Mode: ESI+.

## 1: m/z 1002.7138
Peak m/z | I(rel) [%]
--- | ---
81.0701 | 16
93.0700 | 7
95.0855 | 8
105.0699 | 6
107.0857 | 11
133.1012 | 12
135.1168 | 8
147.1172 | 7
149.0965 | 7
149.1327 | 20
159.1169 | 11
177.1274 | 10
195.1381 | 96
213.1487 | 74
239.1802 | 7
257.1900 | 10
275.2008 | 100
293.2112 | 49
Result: By mass alone: 159.1169 C12H15+, 149.1327 C11H17+, 149.0965 C10H13O+, 147.1172 C11H15+, 135.1168 C10H15+, 133.1012 C10H13+, 107.0857 C8H11+, 105.0699 C8H9+, 95.0855 C7H11+, 93.0700 C7H9+, 81.0701 C6H9+. Elutes at 8.8 min.

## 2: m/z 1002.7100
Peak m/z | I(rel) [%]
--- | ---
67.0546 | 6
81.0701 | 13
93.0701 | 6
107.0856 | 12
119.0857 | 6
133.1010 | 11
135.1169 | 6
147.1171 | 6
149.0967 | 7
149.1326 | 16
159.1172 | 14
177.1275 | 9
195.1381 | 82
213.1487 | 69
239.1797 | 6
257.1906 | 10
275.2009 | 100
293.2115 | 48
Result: By mass alone: 159.1172 C12H15+, 149.1326 C11H17+, 149.0967 C10H13O+, 147.1171 C11H15+, 135.1169 C10H15+, 133.1010 C10H13+, 119.0857 C9H11+, 107.0856 C8H11+, 93.0701 C7H9+, 81.0701 C6H9+, 67.0546 C5H7+. Elutes at 8.8 min.

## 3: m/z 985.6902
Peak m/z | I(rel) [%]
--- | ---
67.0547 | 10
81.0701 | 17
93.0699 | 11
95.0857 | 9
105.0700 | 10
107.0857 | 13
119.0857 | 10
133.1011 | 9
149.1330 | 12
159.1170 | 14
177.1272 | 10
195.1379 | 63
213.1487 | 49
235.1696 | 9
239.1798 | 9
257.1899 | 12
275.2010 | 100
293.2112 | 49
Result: By mass alone: 159.1170 C12H15+, 149.1330 C11H17+, 133.1011 C10H13+, 119.0857 C9H11+, 107.0857 C8H11+, 105.0700 C8H9+, 95.0857 C7H11+, 93.0699 C7H9+, 81.0701 C6H9+, 67.0547 C5H7+. Elutes at 8.8 min.

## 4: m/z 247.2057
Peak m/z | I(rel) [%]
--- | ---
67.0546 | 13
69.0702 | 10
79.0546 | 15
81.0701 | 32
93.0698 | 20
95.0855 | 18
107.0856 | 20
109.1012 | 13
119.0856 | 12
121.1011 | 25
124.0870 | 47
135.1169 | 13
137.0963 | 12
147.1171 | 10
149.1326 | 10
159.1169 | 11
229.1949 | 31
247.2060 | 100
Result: Neutral losses: H2O to 229.1949. By mass alone: 159.1169 C12H15+, 149.1326 C11H17+, 147.1171 C11H15+, 137.0963 C9H13O+, 135.1169 C10H15+, 121.1011 C9H13+, 119.0856 C9H11+, 109.1012 C8H13+, 107.0856 C8H11+, 95.0855 C7H11+, 93.0698 C7H9+, 81.0701 C6H9+, 79.0546 C6H7+, 69.0702 C5H9+, 67.0546 C5H7+. Elutes at 8.8 min.

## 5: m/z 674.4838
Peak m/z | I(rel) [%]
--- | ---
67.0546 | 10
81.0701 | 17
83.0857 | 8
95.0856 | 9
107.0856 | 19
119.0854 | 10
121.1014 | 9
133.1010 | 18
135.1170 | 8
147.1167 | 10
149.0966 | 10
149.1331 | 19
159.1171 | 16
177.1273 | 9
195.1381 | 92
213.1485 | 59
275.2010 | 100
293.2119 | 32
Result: Ion C36H68NO10+, likely [M+NH4]+ of C36H64O10; structure open. Elutes at 8.9 min.
Peak formulas, by exact mass: m/z 67.0546 C5H7+; m/z 81.0701 C6H9+; m/z 83.0857 C6H11+; m/z 95.0856 C7H11+; m/z 107.0856 C8H11+; m/z 119.0854 C9H11+; m/z 121.1014 C9H13+; m/z 133.1010 C10H13+; m/z 135.1170 C10H15+; m/z 147.1167 C11H15+; m/z 149.0966 C10H13O+; m/z 149.1331 C11H17+; m/z 159.1171 C12H15+; m/z 177.1273 C12H17O+; m/z 195.1381 C12H19O2+; m/z 213.1485 C12H21O3+; m/z 275.2010 C18H27O2+; m/z 293.2119 C18H29O3+

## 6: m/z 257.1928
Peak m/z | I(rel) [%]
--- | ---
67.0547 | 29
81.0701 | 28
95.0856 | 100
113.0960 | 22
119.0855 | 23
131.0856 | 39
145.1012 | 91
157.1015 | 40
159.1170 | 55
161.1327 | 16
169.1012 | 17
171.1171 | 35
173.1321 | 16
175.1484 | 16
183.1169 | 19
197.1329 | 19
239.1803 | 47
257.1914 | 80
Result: Best ion formula, uncertain: C18H25O+. Elutes at 8.9 min.
Peak formulas, by exact mass: m/z 67.0547 C5H7+; m/z 81.0701 C6H9+; m/z 95.0856 C7H11+; m/z 113.0960 C7H13O+; m/z 119.0855 C9H11+; m/z 131.0856 C10H11+; m/z 145.1012 C11H13+; m/z 157.1015 C12H13+; m/z 159.1170 C12H15+ (C6H10O lost); m/z 161.1327 C12H17+ (C6H8O lost); m/z 169.1012 C13H13+ (C5H12O lost); m/z 171.1171 C13H15+ (C5H10O lost); m/z 173.1321 C13H17+ (C5H8O lost); m/z 175.1484 C13H19+ (C5H6O lost); m/z 183.1169 C14H15+ (C4H10O lost); m/z 197.1329 C15H17+ (C3H8O lost); m/z 239.1803 C18H23+ (H2O lost); m/z 257.1914 C18H25O+ (precursor)

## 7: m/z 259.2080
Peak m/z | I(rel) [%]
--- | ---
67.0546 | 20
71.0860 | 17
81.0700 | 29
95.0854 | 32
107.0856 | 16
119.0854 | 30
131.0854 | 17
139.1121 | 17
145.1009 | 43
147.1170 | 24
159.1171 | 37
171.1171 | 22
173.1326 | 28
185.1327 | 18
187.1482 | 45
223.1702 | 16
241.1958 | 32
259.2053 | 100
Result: By mass alone: 71.0860 C5H11+, 67.0546 C5H7+. Elutes at 9.0 min.

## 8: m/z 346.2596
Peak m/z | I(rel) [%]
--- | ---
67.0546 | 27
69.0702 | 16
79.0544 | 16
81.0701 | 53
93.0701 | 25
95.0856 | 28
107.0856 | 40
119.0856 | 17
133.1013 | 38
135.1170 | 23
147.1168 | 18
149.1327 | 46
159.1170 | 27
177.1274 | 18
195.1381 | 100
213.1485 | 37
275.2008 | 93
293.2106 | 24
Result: Ion C18H36NO5+, likely [M+NH4]+ of C18H32O5; structure open. Likely class: Fatty Acyls. Elutes at 9.0 min.
Peak formulas, by exact mass: m/z 67.0546 C5H7+; m/z 69.0702 C5H9+; m/z 79.0544 C6H7+; m/z 81.0701 C6H9+; m/z 93.0701 C7H9+; m/z 95.0856 C7H11+; m/z 107.0856 C8H11+; m/z 119.0856 C9H11+; m/z 133.1013 C10H13+; m/z 135.1170 C10H15+; m/z 147.1168 C11H15+; m/z 149.1327 C11H17+; m/z 159.1170 C12H15+; m/z 177.1274 C12H17O+; m/z 213.1485 C12H21O3+; m/z 275.2008 C18H27O2+ (H9NO3 lost); m/z 293.2106 C18H29O3+ (2 H2O + NH3 lost)

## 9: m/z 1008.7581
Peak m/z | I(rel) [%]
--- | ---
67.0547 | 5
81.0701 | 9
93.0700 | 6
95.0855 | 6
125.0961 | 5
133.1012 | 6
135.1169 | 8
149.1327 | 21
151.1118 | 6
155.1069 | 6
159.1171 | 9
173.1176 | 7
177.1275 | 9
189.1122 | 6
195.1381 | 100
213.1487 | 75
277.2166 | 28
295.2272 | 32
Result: By mass alone: 173.1176 C9H17O3+, 159.1171 C12H15+, 155.1069 C9H15O2+, 151.1118 C10H15O+, 149.1327 C11H17+, 135.1169 C10H15+, 133.1012 C10H13+, 95.0855 C7H11+, 93.0700 C7H9+, 81.0701 C6H9+, 67.0547 C5H7+. Elutes at 9.2 min.

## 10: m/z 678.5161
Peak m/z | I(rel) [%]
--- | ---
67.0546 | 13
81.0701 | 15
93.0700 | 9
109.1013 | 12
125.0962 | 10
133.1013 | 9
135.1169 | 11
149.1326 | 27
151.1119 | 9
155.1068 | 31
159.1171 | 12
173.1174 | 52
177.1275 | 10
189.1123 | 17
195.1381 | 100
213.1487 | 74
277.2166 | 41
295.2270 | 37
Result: Ion C36H72NO10+, likely [M+NH4]+ of C36H68O10; structure open. Elutes at 9.2 min.
Peak formulas, by exact mass: m/z 67.0546 C5H7+; m/z 81.0701 C6H9+; m/z 93.0700 C7H9+; m/z 109.1013 C8H13+; m/z 125.0962 C8H13O+; m/z 133.1013 C10H13+; m/z 135.1169 C10H15+; m/z 149.1326 C11H17+; m/z 151.1119 C10H15O+; m/z 155.1068 C9H15O2+; m/z 159.1171 C12H15+; m/z 173.1174 C9H17O3+; m/z 177.1275 C12H17O+; m/z 189.1123 C9H17O4+; m/z 195.1381 C12H19O2+; m/z 213.1487 C12H21O3+; m/z 277.2166 C18H29O2+; m/z 295.2270 C18H31O3+

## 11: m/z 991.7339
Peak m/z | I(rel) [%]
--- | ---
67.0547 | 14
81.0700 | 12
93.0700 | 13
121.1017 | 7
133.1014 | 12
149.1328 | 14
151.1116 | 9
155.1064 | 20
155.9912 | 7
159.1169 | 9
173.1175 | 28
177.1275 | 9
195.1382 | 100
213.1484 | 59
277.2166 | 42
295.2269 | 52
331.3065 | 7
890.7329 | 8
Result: By mass alone: 173.1175 C9H17O3+, 159.1169 C12H15+, 155.1064 C9H15O2+, 151.1116 C10H15O+, 149.1328 C11H17+, 133.1014 C10H13+, 121.1017 C9H13+, 93.0700 C7H9+, 81.0700 C6H9+, 67.0547 C5H7+. Elutes at 9.2 min.

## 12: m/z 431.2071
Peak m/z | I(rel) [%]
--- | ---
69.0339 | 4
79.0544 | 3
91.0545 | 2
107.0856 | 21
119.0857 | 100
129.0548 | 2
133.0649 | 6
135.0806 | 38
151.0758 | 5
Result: Best ion formula, uncertain: C24H31O7+. Elutes at 9.3 min.
Peak formulas, by exact mass: m/z 107.0856 C8H11+; m/z 119.0857 C9H11+; m/z 133.0649 C9H9O+; m/z 135.0806 C9H11O+; m/z 151.0758 C9H11O2+

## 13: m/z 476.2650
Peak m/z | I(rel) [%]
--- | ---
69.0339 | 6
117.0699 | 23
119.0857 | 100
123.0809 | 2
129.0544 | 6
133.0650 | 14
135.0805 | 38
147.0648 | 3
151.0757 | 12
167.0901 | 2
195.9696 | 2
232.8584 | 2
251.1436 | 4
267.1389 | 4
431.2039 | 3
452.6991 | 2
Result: Best ion formula, uncertain: C26H38NO7+. Elutes at 9.4 min.
Peak formulas, by exact mass: m/z 69.0339 C4H5O+; m/z 117.0699 C9H9+; m/z 119.0857 C9H11+; m/z 129.0544 C6H9O3+; m/z 133.0650 C9H9O+; m/z 135.0805 C9H11O+; m/z 151.0757 C9H11O2+; m/z 251.1436 C18H19O+; m/z 267.1389 C18H19O2+

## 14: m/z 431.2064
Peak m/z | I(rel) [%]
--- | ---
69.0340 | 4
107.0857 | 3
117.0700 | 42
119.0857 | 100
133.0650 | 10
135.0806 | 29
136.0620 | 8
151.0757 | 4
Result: Best ion formula, uncertain: C24H31O7+. Elutes at 9.5 min.
Peak formulas, by exact mass: m/z 117.0700 C9H9+; m/z 119.0857 C9H11+; m/z 133.0650 C9H9O+; m/z 135.0806 C9H11O+

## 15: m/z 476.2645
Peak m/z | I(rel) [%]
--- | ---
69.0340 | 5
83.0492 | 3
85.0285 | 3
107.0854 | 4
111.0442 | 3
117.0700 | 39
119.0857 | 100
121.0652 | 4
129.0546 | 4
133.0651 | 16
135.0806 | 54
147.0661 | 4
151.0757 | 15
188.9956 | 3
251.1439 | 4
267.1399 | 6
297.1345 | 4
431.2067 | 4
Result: Ranked ion formulas (unconfirmed): C26H38NO7+ 0.82. Assuming C26H38NO7+: main product ions: 431.2067 C24H31O7+, 297.1345 C15H21O6+, 251.1439 C18H19O+, 151.0757 C9H11O2+, 135.0806 C9H11O+, 133.0651 C9H9O+, 119.0857 C9H11+, 117.0700 C9H9+, 107.0854 C8H11+, 69.0340 C4H5O+. Elutes at 9.5 min.

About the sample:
Species: Bacteroides thetaiotaomicron
MS platform: Q Exactive
Sample: strain: VPI-5482; treatment: Lettuce extract; method: C18 reverse phase, positive mode, Q Exactive; extract: C18 SPE, methanol-water (1:1); time: 72 h; medium: PSB
Dataset: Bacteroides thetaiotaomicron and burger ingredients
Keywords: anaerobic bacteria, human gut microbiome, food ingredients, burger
